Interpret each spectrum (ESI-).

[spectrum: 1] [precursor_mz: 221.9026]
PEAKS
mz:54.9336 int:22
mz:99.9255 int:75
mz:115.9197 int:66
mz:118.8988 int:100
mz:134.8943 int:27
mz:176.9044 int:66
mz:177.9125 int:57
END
Reads as inorganic or metal-containing ion. Confidence 0.80. Retention time: 4.5 min. CE 30.

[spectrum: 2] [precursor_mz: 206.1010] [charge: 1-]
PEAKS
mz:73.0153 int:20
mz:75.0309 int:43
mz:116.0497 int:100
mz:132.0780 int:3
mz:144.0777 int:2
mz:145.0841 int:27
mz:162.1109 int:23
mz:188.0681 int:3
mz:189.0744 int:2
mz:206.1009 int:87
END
Neutral losses: CO2 to 162.1109. Formula candidates: C8H16NO5- (68% of fragment height). The first would be C8H17NO5 as [M-H]-. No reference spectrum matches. Retention time: 4.8 min. CE 30.

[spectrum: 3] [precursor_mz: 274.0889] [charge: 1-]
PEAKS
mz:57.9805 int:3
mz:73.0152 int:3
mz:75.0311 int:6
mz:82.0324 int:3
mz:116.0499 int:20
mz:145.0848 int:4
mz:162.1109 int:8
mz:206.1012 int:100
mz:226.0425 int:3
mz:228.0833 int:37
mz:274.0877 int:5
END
Neutral losses: CH2O2 to 228.0833. Formula candidates: C15H16NO2S- (71% of fragment height). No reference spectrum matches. Retention time: 4.7 min. CE 30.

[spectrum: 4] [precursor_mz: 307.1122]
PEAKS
mz:82.0175 int:5
mz:91.0549 int:25 <C7H7- (piece *Cc1ccccc1)>
mz:134.0618 int:4
mz:137.0716 int:10 <C7H9N2O->
mz:139.0180 int:6
mz:153.0839 int:4
mz:196.1809 int:4
mz:216.9897 int:4
mz:229.1341 int:100 <C14H17N2O- (loss of CH2O2S)>
mz:266.9880 int:13
mz:271.0627 int:11
mz:273.1236 int:7 <C15H17N2O3- (loss of H2S)>
END
[M-H]- of C15H20N2O3S, probably benzylpenilloic acid, CC1(C)SC(CNC(=O)Cc2ccccc2)NC1C(=O)O. Class: Carboxylic acids and derivatives. Confidence 0.70. Retention time: 4.5 min. CE 30.
Candidates for C15H20N2O3S [M-H]-, with the chance of each: benzylpenilloic acid, CC1(C)SC(CNC(=O)Cc2ccccc2)NC1C(=O)O: 0.70 | none of these: 0.30

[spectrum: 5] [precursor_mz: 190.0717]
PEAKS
mz:58.0297 int:13 <C2H4NO->
mz:74.0247 int:17 <C2H4NO2->
mz:102.0553 int:40 <C4H8NO2- (loss of C3H4O3)>
mz:102.9487 int:15
mz:143.8657 int:14
mz:146.0451 int:100 <C5H8NO4- (loss of C2H4O)>
mz:146.9374 int:8
mz:190.0726 int:9 <C7H12NO5- (precursor)>
END
[M-H]- of C7H13NO5; best candidate, uncertain: N-lactoylthreonine, CC(O)C(=O)NC(C(=O)O)C(C)O. Class: Carboxylic acids and derivatives. Confidence 0.65. Retention time: 4.5 min. CE 30.
Candidates for C7H13NO5 [M-H]-, with the chance of each: N-lactoylthreonine, CC(O)C(=O)NC(C(=O)O)C(C)O: 0.65 | none of these: 0.35

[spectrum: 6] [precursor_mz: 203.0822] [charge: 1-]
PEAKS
mz:51.0054 int:7
mz:70.0302 int:8 <C3H4NO->
mz:72.0091 int:23 <C2H2NO2->
mz:74.0247 int:40 <C2H4NO2->
mz:93.0520 int:8
mz:114.1379 int:8
mz:116.0495 int:100 <C8H6N- (loss of C3H5NO2)>
mz:116.9946 int:27
mz:142.0654 int:24 <C10H8N- (loss of CH3NO2)>
mz:154.9922 int:16
mz:159.0924 int:20 <C10H11N2- (loss of CO2)>
mz:182.9871 int:34
mz:203.0820 int:78 <C11H11N2O2- (precursor)>
END
[M-H]- of C11H12N2O2; best candidate, uncertain: Tryptophan, NC(Cc1c[nH]c2ccccc12)C(=O)O. Confidence 0.58. Retention time: 4.7 min. CE 30.
Candidates for C11H12N2O2 [M-H]-, with the chance of each: Tryptophan, NC(Cc1c[nH]c2ccccc12)C(=O)O: 0.58 | none of these: 0.42

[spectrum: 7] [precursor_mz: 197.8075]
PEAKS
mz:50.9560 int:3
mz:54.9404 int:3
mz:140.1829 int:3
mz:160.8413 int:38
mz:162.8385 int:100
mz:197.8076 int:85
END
Reads as inorganic or metal-containing ion. Confidence 0.65. Retention time: 4.7 min. CE 30.

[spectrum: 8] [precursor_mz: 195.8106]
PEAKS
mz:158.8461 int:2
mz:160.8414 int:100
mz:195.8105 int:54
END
Reads as inorganic or metal-containing ion. Confidence 0.80. Retention time: 4.5 min. CE 30.

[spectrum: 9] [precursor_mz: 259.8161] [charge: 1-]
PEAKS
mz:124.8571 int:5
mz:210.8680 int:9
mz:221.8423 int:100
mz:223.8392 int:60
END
Reads as inorganic or metal-containing ion. Confidence 0.65. Retention time: 4.6 min. CE 30.

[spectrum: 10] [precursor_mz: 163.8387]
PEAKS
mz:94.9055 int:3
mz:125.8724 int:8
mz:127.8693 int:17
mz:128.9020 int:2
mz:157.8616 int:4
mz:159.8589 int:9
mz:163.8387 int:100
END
Reads as inorganic or metal-containing ion. Confidence 0.80. Retention time: 4.5 min. CE 30.

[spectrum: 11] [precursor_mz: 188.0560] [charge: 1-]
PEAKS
mz:58.0296 int:12 <C2H4NO->
mz:59.0135 int:41 <C2H3O2->
mz:61.9881 int:26
mz:99.9257 int:8
mz:100.0765 int:14 <C5H10NO- (loss of C2O4)>
mz:102.0556 int:70 <C4H8NO2- (loss of C3H2O3)>
mz:128.0344 int:80 <C5H6NO3- (loss of C2H4O2)>
mz:141.8674 int:100
mz:144.0660 int:28 <C6H10NO3- (loss of CO2)>
mz:146.0444 int:9 <C5H8NO4- (loss of C2H2O)>
mz:159.8780 int:80
mz:167.0331 int:5
mz:167.7941 int:5
mz:170.0455 int:20 <C7H8NO4- (loss of H2O)>
mz:176.8817 int:5
mz:188.0558 int:22 <C7H10NO5- (precursor)>
END
The ion is C7H10NO5-. Confidence 0.92. Retention time: 4.6 min. CE 30.

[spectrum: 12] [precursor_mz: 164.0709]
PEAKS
mz:72.0090 int:31 <C2H2NO2- (loss of C7H8)>
mz:86.9495 int:4
mz:95.9609 int:4
mz:147.0443 int:100 <C9H7O2- (loss of NH3)>
mz:164.0708 int:42 <C9H10NO2- (precursor)>
END
Likely formula C9H11NO2 ([M-H]-, ion C9H10NO2-). Confidence 0.80. Retention time: 4.7 min. CE 30.

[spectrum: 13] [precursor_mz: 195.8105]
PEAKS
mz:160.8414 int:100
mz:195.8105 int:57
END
Reads as inorganic or metal-containing ion. Confidence 0.80. Retention time: 4.6 min. CE 30.

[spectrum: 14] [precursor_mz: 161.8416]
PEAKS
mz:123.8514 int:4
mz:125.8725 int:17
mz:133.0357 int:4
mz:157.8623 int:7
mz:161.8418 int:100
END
Reads as inorganic or metal-containing ion. Confidence 0.65. Retention time: 4.6 min. CE 30.

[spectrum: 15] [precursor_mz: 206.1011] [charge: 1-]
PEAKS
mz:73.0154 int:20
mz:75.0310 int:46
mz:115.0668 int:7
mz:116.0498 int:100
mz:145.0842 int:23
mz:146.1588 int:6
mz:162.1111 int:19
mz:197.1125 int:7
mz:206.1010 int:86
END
Neutral losses: CO2 to 162.1111. Formula candidates: C8H16NO5- (56% of fragment height). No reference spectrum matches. Retention time: 4.7 min. CE 30.

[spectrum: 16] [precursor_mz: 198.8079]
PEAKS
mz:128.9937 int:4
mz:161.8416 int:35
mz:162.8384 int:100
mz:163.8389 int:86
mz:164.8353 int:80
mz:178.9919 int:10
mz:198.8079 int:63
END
Reads as inorganic or metal-containing ion. Confidence 0.80. Retention time: 4.5 min. CE 30.

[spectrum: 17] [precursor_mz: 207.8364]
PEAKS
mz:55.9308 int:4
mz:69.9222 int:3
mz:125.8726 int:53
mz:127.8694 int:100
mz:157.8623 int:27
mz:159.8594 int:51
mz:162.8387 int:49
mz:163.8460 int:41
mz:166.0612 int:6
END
Reads as inorganic or metal-containing ion. Confidence 0.80. Retention time: 4.5 min. CE 30.

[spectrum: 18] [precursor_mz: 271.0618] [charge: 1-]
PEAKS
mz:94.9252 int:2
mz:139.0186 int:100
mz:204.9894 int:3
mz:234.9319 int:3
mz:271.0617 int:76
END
Neutral losses: C5H8O4 to 139.0186. Formula candidates: C15H11O5- (53% of fragment height). The first would be C15H12O5 as [M-H]-. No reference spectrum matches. Retention time: 4.5 min. CE 30.

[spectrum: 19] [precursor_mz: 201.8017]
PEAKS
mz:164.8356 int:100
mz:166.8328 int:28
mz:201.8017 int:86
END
Reads as inorganic or metal-containing ion. Confidence 0.65. Retention time: 4.6 min. CE 30.

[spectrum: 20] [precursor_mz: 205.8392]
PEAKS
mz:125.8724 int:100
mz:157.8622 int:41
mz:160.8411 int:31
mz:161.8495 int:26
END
Reads as inorganic or metal-containing ion. Confidence 0.80. Retention time: 4.5 min. CE 30.

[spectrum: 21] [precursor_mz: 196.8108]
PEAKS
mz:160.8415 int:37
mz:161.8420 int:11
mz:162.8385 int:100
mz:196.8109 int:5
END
Reads as inorganic or metal-containing ion. Confidence 0.80. Retention time: 4.6 min. CE 30.

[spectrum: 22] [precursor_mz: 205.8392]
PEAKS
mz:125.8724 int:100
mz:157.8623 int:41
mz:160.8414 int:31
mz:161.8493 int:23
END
Reads as inorganic or metal-containing ion. Confidence 0.80. Retention time: 4.6 min. CE 30.

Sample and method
Acquired on: Thermo Q Exactive HF hybrid Orbitrap
Study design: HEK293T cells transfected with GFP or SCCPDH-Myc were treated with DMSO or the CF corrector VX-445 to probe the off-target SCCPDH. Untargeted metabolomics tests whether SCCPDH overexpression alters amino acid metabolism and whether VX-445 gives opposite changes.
Sample metadata: run type: pooled QC; chromatography: HILIC; XBridge BEH Amide (100 x 2.1mm,2.5um); material: HEK cells
Title: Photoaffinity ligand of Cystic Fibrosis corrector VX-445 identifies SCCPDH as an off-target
